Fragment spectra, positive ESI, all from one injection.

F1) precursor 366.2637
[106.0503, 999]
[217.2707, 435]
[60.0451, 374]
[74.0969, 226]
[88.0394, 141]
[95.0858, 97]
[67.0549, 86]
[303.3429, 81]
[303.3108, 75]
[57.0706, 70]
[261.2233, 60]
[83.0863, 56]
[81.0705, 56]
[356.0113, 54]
Ion C21H36NO4+, likely [M+H]+ of C21H35NO4; structure open. Retention time: 302 s.
Peak formulas, by exact mass: 57.0706 C4H9+; 60.0451 C2H6NO+; 67.0549 C5H7+; 74.0969 C4H12N+; 81.0705 C6H9+; 83.0863 C6H11+; 88.0394 C3H6NO2+; 95.0858 C7H11+; 106.0503 C3H8NO3+

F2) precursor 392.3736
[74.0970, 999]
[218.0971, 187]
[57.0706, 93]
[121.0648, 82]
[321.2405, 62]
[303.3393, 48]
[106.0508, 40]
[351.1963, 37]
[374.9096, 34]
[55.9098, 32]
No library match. No confident formula. By mass alone: 121.0648 C8H9O+, 74.0970 C4H12N+. Retention time: 307 s.

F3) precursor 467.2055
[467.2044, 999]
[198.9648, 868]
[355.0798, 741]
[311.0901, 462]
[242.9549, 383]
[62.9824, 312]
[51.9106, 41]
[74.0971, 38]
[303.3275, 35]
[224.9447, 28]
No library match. Tentative formulas, best first: C20H36O10P+ (58% of fragment height). Retention time: 310 s.

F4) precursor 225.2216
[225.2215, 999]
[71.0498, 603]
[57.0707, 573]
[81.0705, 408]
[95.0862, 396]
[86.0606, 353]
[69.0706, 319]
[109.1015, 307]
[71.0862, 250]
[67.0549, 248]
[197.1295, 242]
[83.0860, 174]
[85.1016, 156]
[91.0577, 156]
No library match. No confident formula. By mass alone: 109.1015 C8H13+, 95.0862 C7H11+, 85.1016 C6H13+, 83.0860 C6H11+, 81.0705 C6H9+, 71.0498 C4H7O+. Retention time: 315 s.

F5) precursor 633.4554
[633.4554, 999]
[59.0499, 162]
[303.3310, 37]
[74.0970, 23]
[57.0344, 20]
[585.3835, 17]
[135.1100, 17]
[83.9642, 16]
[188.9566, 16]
Ion C32H66NaO10+, likely [M+Na]+ of C32H66O10; structure open. Class: Organooxygen compounds. Another ion of the same compound would help confirm this. Retention time: 332 s.
Peak formulas, by exact mass: 57.0344 C3H5O+; 59.0499 C3H7O+; 633.4554 C32H66NaO10+ (precursor)

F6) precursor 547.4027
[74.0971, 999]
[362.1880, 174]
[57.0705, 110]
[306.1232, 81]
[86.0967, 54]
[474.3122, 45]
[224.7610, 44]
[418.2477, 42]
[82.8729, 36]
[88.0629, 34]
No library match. No confident formula. By mass alone: 86.0967 C5H12N+, 57.0705 C4H9+. Retention time: 336 s.

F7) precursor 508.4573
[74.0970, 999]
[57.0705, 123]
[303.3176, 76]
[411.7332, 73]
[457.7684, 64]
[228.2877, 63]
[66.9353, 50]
Composition C28H62NO6+; not identified further. A better scan would help confirm this. Retention time: 355 s.
Peak formulas, by exact mass: 57.0705 C4H9+

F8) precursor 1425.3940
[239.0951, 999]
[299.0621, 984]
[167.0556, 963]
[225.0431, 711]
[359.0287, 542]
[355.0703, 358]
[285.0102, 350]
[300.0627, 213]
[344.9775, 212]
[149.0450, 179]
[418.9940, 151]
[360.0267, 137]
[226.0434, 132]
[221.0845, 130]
Likely siloxane background ion. Retention time: 390 s.

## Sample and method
Organism or sample type: Bacillus subtilis
Study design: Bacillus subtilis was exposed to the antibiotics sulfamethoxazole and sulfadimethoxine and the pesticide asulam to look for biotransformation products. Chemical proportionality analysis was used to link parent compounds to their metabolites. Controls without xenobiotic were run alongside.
Treatment: sulfadimethoxine
Title: ChemProp2-Xenobiotic Metabolism
